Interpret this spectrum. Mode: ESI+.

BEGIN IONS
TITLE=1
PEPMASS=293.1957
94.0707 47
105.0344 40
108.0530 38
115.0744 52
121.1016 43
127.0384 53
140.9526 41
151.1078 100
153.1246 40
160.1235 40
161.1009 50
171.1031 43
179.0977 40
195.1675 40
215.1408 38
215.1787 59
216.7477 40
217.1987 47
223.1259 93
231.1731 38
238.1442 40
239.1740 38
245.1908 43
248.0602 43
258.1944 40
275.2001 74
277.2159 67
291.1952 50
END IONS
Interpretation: Tentative composition C14H29O6+. The call may need more than this one scan. It comes off at 5.6 min.

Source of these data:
Organism: Homo sapiens
MS platform: maXis
Preparation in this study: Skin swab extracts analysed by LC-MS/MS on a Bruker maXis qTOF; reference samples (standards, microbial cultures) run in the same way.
Material: skin swab
Title: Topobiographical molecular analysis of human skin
